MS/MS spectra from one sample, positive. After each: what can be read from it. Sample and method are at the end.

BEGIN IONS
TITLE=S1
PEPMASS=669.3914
133.0944 3
177.1107 3
243.1441 3
298.2594 2
334.2228 3
385.4122 2
545.3972 30 C28H58NaO8+
546.4005 12
547.4078 5
568.4593 3
569.4788 4
570.4805 3
584.4709 5
585.4727 7
586.4809 4
589.4271 100 C30H62NaO9+ loss of SO3
590.4330 36
591.4374 6
END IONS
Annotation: Tentatively CCCCCCCCCCCCCCOCCOCCOCCOCCOCCOCCOCCOCCOS(=O)(=O)O or a related isomer (C30H62O12S, [M+Na]+). This scan alone may not settle the call. Confidence 0.54. Eluted at 453 s.
Chance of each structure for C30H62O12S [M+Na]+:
  0.54 CCCCCCCCCCCCCCOCCOCCOCCOCCOCCOCCOCCOCCOS(=O)(=O)O
  0.46 not listed

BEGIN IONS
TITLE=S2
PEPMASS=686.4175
123.9494 3
239.0838 3
277.0969 4
283.1079 4
308.2370 3
365.1379 6
391.2694 3
545.3979 5 C28H58NaO8+
546.4055 3
571.4159 14
589.0566 4
589.4263 100 C30H62NaO9+ loss of H3NO3S
590.0076 3
590.4325 32
591.4314 6
592.4315 3
605.3967 6
611.4723 4
END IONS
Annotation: Tentative composition C30H65NNaO12S+. Another ion of the same compound would help confirm this. Confidence 0.52. Eluted at 453 s.

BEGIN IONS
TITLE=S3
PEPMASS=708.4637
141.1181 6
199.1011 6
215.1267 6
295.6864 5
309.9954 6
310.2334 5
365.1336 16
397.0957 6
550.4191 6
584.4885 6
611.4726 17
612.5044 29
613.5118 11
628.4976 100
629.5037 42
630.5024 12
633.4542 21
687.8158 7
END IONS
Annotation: Tentative composition C34H71KNO11+. Another ion of the same compound would help confirm this. Eluted at 454 s.

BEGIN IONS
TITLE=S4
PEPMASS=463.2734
168.9830 3
175.0769 2
191.1258 3
221.1376 2
307.1718 3
339.2846 25 C19H40NaO3+
340.2863 6
365.3038 4 C21H42NaO3+ loss of H2O4S
381.4573 2
383.3118 100 C21H44NaO4+ loss of SO3
384.3139 24
385.3181 7
405.2930 2
413.2513 3
419.2367 13 C19H40NaO6S+ loss of C2H4O
434.1828 3
461.3144 3
463.2673 10 C21H44NaO7S+ precursor
END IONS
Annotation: Likely formula C21H44O7S ([M+Na]+, ion C21H44NaO7S+). This scan alone may not settle the call. Confidence 0.74. Eluted at 458 s.
Chance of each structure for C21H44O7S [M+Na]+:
  0.49 2-[2-(2-pentadecoxyethoxy)ethoxy]ethyl hydrogen sulfate, CCCCCCCCCCCCCCCOCCOCCOCCOS(=O)(=O)O
  0.51 not listed

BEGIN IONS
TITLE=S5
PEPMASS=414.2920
107.0696 72 C4H11O3+
107.0964 8
108.0692 11
121.0626 8 C8H9O+
137.1061 9
141.0923 9
175.1322 9 C9H19O3+
187.0264 19 C4H11O6S+
189.0208 8
233.1721 14 C12H25O4+
243.2127 10
249.1175 8
276.1409 8
311.1519 8
317.3030 100 C19H41O3+ loss of H3NO3S
318.3091 28
352.1624 12
396.3992 10
END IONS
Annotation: Tentative composition C19H44NO6S+. This scan alone may not settle the call. Confidence 0.69. Eluted at 458 s.
Chance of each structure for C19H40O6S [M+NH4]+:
  0.30 2-(2-pentadecoxyethoxy)ethyl hydrogen sulfate, CCCCCCCCCCCCCCCOCCOCCOS(=O)(=O)O
  0.70 not listed

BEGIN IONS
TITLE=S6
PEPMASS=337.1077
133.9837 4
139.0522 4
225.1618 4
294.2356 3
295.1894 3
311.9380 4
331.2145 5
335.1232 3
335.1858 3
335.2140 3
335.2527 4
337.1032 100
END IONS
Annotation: Ion formula C18H18NaO5+; adduct and structure open. Another ion of the same compound would help confirm this. Eluted at 459 s.

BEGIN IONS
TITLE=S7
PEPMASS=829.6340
115.1101 25 C7H15O+
117.0918 14 C6H13O2+
173.1524 100 C10H21O2+
174.1560 16
175.1315 20 C9H19O3+
215.8858 6
231.1931 51 C13H27O3+
232.1993 9
233.1749 9 C12H25O4+
289.2370 24 C16H33O4+
309.2782 8 C20H37O2+
339.2839 24 C21H39O3+
347.2752 13
407.2900 7 C28H39O2+
419.2424 31 C24H35O6+
441.2228 11
485.2544 9
735.5287 7
END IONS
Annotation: Likely formula C43H88O14 ([M+H]+, ion C43H89O14+). Likely class: Organooxygen compounds. Confidence 0.87. Eluted at 459 s.
Chance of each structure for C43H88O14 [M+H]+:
  0.18 CCCCOC(C)COC(C)COC(C)COC(C)COC(C)COC(C)COC(C)COC(C)COC(C)COC(C)COC(C)COC(C)COC(C)CO
  0.08 CCCCOCC(C)OCC(C)OCC(C)OCC(C)OCC(C)OCC(C)OCC(C)OCC(C)OCC(C)OCC(C)OCC(C)OCC(C)OCC(C)O (in silico)
  0.05 CCCCOCCCOCCCOCCCOCCCOCCCOCCCOCCCOCCCOCCCOCCCOCCCOCCCOCCCO
  0.69 not listed

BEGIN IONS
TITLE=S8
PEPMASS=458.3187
115.1130 2
127.1104 2
133.0856 3
151.0964 24 C6H15O4+
152.0981 3
231.0495 2
299.2869 2
361.2857 2
361.3297 100 C21H45O4+ loss of H3NO3S
362.3320 18
362.3837 2
363.3352 2
458.3157 4 C21H48NO7S+ precursor
END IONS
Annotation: Tentatively 2-[2-(2-pentadecoxyethoxy)ethoxy]ethyl hydrogen sulfate, CCCCCCCCCCCCCCCOCCOCCOCCOS(=O)(=O)O or a related isomer (C21H44O7S, [M+NH4]+). This scan alone may not settle the call. Confidence 0.51. Eluted at 469 s.
Chance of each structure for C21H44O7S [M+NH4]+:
  0.51 2-[2-(2-pentadecoxyethoxy)ethoxy]ethyl hydrogen sulfate, CCCCCCCCCCCCCCCOCCOCCOCCOS(=O)(=O)O
  0.49 not listed

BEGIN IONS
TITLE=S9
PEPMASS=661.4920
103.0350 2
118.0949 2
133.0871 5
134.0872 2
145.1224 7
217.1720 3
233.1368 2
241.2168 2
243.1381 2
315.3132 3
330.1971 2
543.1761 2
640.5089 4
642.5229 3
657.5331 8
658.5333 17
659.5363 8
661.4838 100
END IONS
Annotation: Tentative composition C34H70NaO10+. Another ion of the same compound would help confirm this. Eluted at 475 s.

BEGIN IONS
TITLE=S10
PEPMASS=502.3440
125.1367 5
133.0845 4 C6H13O3+
161.0939 4 C11H13O+
195.1200 19
196.1314 5 C11H18NO2+
211.2373 5
239.1526 4
276.0816 4
299.2927 7 C19H39O2+
309.2018 5
405.3556 100 C23H49O5+ loss of H3NO3S
405.4092 4
406.3561 27
407.3728 5
422.3767 16
427.3415 5
495.8831 5
499.3587 7
END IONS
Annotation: Tentatively CCCCCCCCCCCCCCCOCCOCCOCCOCCOS(=O)(=O)O or a related isomer (C23H48O8S, [M+NH4]+). Confidence 0.50. Eluted at 476 s.
Chance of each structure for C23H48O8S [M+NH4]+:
  0.50 CCCCCCCCCCCCCCCOCCOCCOCCOCCOS(=O)(=O)O
  0.50 not listed

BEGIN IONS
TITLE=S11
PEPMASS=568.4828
133.0848 19
177.1074 7
313.3011 9
327.2003 26 C14H31O8+
357.3325 12
358.3415 8
401.3564 7
443.3102 9
463.4011 8 C26H55O6+
507.4258 15 C28H59O7+ loss of C2H7NO
523.4349 7
529.2802 7
551.4498 100 C30H63O8+ loss of NH3
552.4577 43
553.4635 11
554.4713 7
565.3403 8
568.4771 88 C30H66NO8+ precursor
END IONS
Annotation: Tentatively CCCCCCCCCCCCCCCCOCCOCCOCCOCCOCCOCCOCCO or a related isomer (C30H62O8, [M+NH4]+). Likely class: Organooxygen compounds. Confidence 0.51. Eluted at 477 s.
Chance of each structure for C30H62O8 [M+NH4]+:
  0.51 CCCCCCCCCCCCCCCCOCCOCCOCCOCCOCCOCCOCCO
  0.04 CCCCCCCCC(CCCCCC)COCCOCCOCCOCCOCCOCCOCCO
  0.45 not listed

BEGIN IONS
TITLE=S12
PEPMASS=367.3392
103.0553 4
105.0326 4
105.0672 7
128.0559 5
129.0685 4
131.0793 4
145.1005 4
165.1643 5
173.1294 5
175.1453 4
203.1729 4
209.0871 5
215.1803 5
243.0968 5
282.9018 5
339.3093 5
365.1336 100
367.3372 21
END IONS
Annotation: Tentative composition C27H43+. This scan alone may not settle the call. Much of the strong signal is not assigned to this ion. Eluted at 479 s.

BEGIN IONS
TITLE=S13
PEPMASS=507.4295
133.0859 12
169.1095 2
177.1100 5
195.1229 3
221.1384 3
269.2819 3
283.1736 7 C12H27O7+
307.2589 2
313.3094 4 C20H41O2+
358.3391 2
405.3522 6 C23H49O5+
427.3357 100 C25H47O5+ loss of C3H12O2
428.3400 17
429.3425 4
449.7921 3
463.3926 3
493.4183 2
507.4229 16 C28H59O7+ precursor
END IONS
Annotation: Tentative composition C28H59O7+. Confidence 0.56. Eluted at 480 s.
Chance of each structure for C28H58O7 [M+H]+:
  0.37 CCCCCCCCCCCCCCCCOCCOCCOCCOCCOCCOCCO
  0.63 not listed

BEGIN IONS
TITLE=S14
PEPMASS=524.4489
133.0832 14
177.1118 12
205.8881 8
221.1383 16
283.1726 20 C12H27O7+
284.1788 13
313.3158 16
357.3333 11
400.0530 8
443.3101 7
491.3593 11
507.4248 100 C28H59O7+ loss of NH3
508.4256 41
509.4348 8
521.2189 10
521.3485 8
521.4438 7
524.4527 33 C28H62NO7+ precursor
END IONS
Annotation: Likely formula C28H58O7 ([M+NH4]+, ion C28H62NO7+). This scan alone may not settle the call. Confidence 0.88. Eluted at 482 s.
Chance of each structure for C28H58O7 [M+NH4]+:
  0.42 CCCCCCCCCCCCCCCCOCCOCCOCCOCCOCCOCCO
  0.58 not listed

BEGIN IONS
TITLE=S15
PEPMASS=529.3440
125.1300 10 C9H17+
133.0853 8 C6H13O3+
141.1148 8
151.0972 9 C6H15O4+
177.1163 10
199.0059 9
211.2376 8
221.1426 17
239.1461 33
269.1519 8 C18H21O2+
299.2862 17
315.1805 10
333.7945 7
449.3840 100 C25H53O6+ loss of SO3
450.3817 24
451.3774 11
485.3493 9
527.2672 10
END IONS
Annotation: Likely formula C25H52O9S ([M+H]+, ion C25H53O9S+). This scan alone may not settle the call. Confidence 0.74. Eluted at 483 s.
Chance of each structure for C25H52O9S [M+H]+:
  0.33 CCCCCCCCCCCCCCCOCCOCCOCCOCCOCCOS(=O)(=O)O
  0.67 not listed

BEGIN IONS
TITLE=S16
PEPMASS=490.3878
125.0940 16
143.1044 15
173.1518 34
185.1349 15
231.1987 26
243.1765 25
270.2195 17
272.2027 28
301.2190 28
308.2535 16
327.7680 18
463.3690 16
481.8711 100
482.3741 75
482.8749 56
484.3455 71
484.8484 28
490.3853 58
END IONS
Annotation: Tentative composition C30H52NO4+. This scan alone may not settle the call. Much of the strong signal is not assigned to this ion. Eluted at 483 s.

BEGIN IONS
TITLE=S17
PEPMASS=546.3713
133.0848 3
177.1116 3
239.1481 10 C10H23O6+
240.1489 2
449.3824 100 C25H53O6+ loss of H3NO3S
450.3866 25
451.3853 6
466.4093 41
467.4120 14
471.3624 3
543.3923 2
END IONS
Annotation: Tentatively CCCCCCCCCCCCCCCOCCOCCOCCOCCOCCOS(=O)(=O)O or a related isomer (C25H52O9S, [M+NH4]+). Confidence 0.54. Eluted at 484 s.
Chance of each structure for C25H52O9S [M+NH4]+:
  0.54 CCCCCCCCCCCCCCCOCCOCCOCCOCCOCCOS(=O)(=O)O
  0.46 not listed

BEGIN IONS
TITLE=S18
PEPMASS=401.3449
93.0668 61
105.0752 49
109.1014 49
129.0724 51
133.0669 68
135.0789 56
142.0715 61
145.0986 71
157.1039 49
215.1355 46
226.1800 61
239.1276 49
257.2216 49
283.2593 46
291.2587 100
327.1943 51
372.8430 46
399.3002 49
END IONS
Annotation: Tentative composition C27H45O2+. This scan alone may not settle the call. Eluted at 488 s.

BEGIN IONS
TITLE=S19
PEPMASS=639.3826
177.1136 4
223.2476 4
261.1781 4
264.1812 4
313.2068 4
365.1353 5
382.0555 4
515.3887 45 C27H56NaO7+
516.3920 12
539.4347 4
554.4594 5
555.4609 8
556.4596 4
559.4174 100 C29H60NaO8+ loss of SO3
560.4197 39
561.4212 7
562.4184 5
594.4402 10
END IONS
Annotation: Likely formula C29H60O11S ([M+Na]+, ion C29H60NaO11S+). Confidence 0.84. Eluted at 489 s.
Chance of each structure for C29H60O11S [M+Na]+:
  0.20 CCCCCCCCCCCCCCCOCCOCCOCCOCCOCCOCCOCCOS(=O)(=O)O (in silico)
  0.80 not listed

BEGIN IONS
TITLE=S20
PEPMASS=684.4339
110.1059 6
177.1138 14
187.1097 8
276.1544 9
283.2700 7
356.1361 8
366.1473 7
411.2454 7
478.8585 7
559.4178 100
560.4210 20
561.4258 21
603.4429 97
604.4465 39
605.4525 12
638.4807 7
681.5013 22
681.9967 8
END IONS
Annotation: Tentative composition C36H62NO11+. Another ion of the same compound would help confirm this. Eluted at 491 s.

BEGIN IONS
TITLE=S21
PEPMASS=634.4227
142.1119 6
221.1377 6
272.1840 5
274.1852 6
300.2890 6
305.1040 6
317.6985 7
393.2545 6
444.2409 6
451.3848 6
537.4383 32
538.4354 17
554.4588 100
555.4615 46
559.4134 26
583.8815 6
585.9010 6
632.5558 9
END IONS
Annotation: Tentative composition C29H64NO11S+. This scan alone may not settle the call. Eluted at 493 s.

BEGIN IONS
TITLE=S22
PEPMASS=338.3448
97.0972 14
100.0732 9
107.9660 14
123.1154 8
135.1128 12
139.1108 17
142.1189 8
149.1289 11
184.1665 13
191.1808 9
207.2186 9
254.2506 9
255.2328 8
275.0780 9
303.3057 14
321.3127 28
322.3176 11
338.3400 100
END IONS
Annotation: Probably FA 22:1 amide, C22H43NO, as [M+H]+. Eluted at 506 s.

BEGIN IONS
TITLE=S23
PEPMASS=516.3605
133.0868 10 C6H13O3+
177.0895 14 C11H13O2+
195.1251 24
285.8488 8
372.2640 9
419.3694 100 C24H51O5+ loss of H3NO3S
420.3744 33
513.3336 10
END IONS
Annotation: Tentative composition C24H54NO8S+. This scan alone may not settle the call. Confidence 0.54. Eluted at 522 s.

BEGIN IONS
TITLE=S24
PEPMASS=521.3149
163.1393 6
177.0845 7
197.1369 7 C12H21S+
205.1045 6
222.2359 6
281.2690 6
284.2544 7
286.9693 6
308.9500 7
384.2311 7
404.8155 6
419.3666 6
421.3757 11
422.3922 7
441.3536 100 C24H50NaO5+ loss of SO3
442.3580 22
443.3469 7
505.4890 5
END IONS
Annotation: Likely formula C24H50O8S ([M+Na]+, ion C24H50NaO8S+). Another ion of the same compound would help confirm this. Confidence 0.71. Eluted at 523 s.

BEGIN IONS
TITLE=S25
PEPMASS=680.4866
141.1088 7
184.8844 7
251.0448 10
327.0794 22
337.1057 24
365.1376 33
366.1381 20
383.1364 27 C22H24O4P+
439.2018 49 C26H32O4P+
440.2094 9
495.2656 25 C30H40O4P+
496.2635 13 C29H39NO4P+
607.3879 9 C38H56O4P+ loss of C4H11N
608.3821 16 C37H55NO4P+ loss of C5H12
663.4526 100 C42H64O4P+ loss of NH3
664.4556 71
665.4617 20
666.4631 8
END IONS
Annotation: Likely Tris(2,4-di-tert-butylphenyl)phosphate, CC(C)(C)c1ccc(OP(=O)(Oc2ccc(C(C)(C)C)cc2C(C)(C)C)Oc2ccc(C(C)(C)C)cc2C(C)(C)C)c(C(C)(C)C)c1 (C42H63O4P, [M+NH4]+). Confidence 0.81. Eluted at 524 s.
Chance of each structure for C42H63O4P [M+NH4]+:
  0.81 Tris(2,4-di-tert-butylphenyl)phosphate, CC(C)(C)c1ccc(OP(=O)(Oc2ccc(C(C)(C)C)cc2C(C)(C)C)Oc2ccc(C(C)(C)C)cc2C(C)(C)C)c(C(C)(C)C)c1
  0.19 not listed

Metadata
Species: Homo sapiens
Instrument: maXis
Material: skin swab
Title: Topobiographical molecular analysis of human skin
